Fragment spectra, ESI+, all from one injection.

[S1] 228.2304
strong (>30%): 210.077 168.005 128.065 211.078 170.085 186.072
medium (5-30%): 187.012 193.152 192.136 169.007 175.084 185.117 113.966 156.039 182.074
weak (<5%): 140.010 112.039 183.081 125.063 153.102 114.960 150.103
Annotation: Best ion formula, uncertain: C14H30NO+. Much of the strong signal is not assigned to this ion. Retention time: 83.5 min.

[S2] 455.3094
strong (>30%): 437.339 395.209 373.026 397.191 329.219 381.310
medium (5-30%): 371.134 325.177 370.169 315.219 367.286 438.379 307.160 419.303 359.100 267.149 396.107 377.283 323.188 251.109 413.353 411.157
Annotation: Best ion formula, uncertain: C27H44NaO4+. This ion alone may not settle the call. Retention time: 83.5 min.

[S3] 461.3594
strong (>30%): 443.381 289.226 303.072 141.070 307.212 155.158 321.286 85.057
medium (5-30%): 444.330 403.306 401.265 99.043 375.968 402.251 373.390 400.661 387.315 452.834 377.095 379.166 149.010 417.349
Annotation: Best ion formula, uncertain: C29H49O4+. This scan alone may not settle the call. Much of the strong signal is not assigned to this ion. Retention time: 83.3 min.

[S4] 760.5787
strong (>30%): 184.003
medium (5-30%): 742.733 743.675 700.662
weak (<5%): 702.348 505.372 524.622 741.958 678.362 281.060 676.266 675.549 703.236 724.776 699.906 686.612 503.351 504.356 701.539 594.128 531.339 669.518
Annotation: Best ion formula, uncertain: C42H83NO8P+. Retention time: 83.5 min.

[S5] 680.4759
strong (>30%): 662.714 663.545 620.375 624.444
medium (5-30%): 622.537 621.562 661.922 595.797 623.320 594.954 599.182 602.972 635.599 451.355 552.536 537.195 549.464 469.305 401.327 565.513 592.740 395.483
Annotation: Best ion formula, uncertain: C42H67NO4P+. This ion alone may not settle the call. Retention time: 83.0 min.

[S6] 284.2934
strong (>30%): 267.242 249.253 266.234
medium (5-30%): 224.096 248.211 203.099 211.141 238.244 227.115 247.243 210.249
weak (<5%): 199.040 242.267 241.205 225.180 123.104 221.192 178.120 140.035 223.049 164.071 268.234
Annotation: Best ion formula, uncertain: C18H38NO+. This scan alone may not settle the call. Much of the strong signal is not assigned to this ion. Retention time: 83.4 min.

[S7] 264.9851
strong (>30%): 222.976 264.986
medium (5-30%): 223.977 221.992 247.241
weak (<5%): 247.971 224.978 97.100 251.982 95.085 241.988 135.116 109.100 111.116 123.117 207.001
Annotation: Neutral losses: C2H2O to 222.976. Candidate ion formulas, none certain: C4H11O9P2+ (score 0.13, explains 29%). Retention time: 82.8 min.

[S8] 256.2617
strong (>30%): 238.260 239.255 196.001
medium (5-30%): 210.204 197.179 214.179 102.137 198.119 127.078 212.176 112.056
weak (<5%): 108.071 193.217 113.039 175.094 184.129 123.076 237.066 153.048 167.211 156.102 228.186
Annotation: Best ion formula, uncertain: C16H34NO+. This scan alone may not settle the call. Much of the strong signal is not assigned to this ion. Retention time: 82.9 min.

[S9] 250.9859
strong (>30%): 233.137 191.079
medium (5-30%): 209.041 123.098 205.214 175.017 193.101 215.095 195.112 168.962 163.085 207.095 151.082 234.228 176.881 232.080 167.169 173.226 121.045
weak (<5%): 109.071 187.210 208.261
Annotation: Reads as inorganic or metal-containing ion. This scan alone may not settle the call. Retention time: 83.0 min.

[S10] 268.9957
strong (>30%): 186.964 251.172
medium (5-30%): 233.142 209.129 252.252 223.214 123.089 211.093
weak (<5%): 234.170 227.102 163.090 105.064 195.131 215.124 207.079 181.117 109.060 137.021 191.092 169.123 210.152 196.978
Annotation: Likely salt cluster ion: C6H9O6Na4+. This scan alone may not settle the call. Retention time: 82.8 min.

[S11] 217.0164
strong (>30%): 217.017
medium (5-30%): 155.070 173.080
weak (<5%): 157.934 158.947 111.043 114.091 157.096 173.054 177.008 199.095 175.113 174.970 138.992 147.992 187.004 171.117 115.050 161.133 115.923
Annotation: Small ions: 111.043 C6H7O2+. Retention time: 82.8 min.

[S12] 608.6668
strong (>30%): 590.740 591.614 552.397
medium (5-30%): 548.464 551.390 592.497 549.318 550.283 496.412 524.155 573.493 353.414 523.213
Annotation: Reads as inorganic or metal-containing ion. Retention time: 83.4 min.

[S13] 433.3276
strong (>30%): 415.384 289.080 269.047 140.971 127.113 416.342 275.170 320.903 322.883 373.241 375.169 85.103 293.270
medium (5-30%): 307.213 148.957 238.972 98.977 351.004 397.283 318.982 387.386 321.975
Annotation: Best ion formula, uncertain: C27H45O4+. Much of the strong signal is not assigned to this ion. Retention time: 82.7 min.

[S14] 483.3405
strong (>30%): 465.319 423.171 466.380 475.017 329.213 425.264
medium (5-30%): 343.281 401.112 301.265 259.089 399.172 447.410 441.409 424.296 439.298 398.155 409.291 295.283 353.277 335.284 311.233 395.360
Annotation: Best ion formula, uncertain: C29H48NaO4+. This scan alone may not settle the call. Retention time: 83.2 min.

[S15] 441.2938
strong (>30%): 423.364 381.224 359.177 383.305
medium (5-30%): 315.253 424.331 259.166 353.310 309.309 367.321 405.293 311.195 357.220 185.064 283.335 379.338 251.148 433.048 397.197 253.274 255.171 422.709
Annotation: Best ion formula, uncertain: C26H42NaO4+. This scan alone may not settle the call. Retention time: 83.1 min.

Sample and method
Organism: Homo sapiens
Acquired on: LTQ Orbitrap Velos
Method: lipidomics, positive mode
Time: 18 hours
Material: Calu-3 2B4 cells
Treatment: MERS-CoV expressing RFP infection
Title: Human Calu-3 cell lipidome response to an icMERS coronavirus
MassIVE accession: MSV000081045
